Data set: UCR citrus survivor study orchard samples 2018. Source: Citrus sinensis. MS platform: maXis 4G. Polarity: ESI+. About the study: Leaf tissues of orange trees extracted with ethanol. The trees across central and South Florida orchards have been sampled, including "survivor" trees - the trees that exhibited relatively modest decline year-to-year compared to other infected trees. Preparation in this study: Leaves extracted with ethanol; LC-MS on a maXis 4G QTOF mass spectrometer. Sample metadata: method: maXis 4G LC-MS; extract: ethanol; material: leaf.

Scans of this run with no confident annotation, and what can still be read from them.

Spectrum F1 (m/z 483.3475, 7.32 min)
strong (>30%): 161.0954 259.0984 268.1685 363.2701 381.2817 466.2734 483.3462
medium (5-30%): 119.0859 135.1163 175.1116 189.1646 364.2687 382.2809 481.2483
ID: Best ion formula, uncertain: C31H47O4+.

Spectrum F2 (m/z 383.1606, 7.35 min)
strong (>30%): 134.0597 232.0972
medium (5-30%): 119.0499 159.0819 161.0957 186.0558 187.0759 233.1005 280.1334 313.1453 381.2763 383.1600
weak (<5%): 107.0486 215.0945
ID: Likely formula C21H22N2O5 ([M+H]+, ion C21H23N2O5+). This scan alone may not settle the call.
Annotated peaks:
  m/z 383.1600 C21H23N2O5+ (precursor)
  m/z 280.1334 C18H18NO2+ loss of C3H5NO3
  m/z 232.0972 C13H14NO3+ loss of C8H9NO2
  m/z 187.0759 C12H11O2+ loss of C9H12N2O3
  m/z 161.0957 C11H13O+
  m/z 134.0597 C8H8NO+
  m/z 119.0499 C8H7O+

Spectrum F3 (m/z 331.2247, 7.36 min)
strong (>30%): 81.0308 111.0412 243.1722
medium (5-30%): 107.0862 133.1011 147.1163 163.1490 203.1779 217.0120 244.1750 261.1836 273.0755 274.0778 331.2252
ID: Best ion formula, uncertain: C19H32NaO3+. Likely class: Prenol lipids.
Chance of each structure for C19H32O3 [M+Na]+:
  23% CC1=CC2C(CC1OC(=O)C(C)C)C(C)CCC2C(C)(C)O
  77% something else
Annotated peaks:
  m/z 331.2252 C19H32NaO3+ (precursor)
  m/z 261.1836 C17H25O2+ loss of C2H7NaO
  m/z 243.1722 C15H24NaO+ loss of C4H8O2
  m/z 147.1163 C11H15+ loss of C8H17NaO3
  m/z 133.1011 C10H13+ loss of C9H19NaO3
  m/z 111.0412 C4H8NaO2+
  m/z 107.0862 C8H11+
  m/z 81.0308 C3H6NaO+
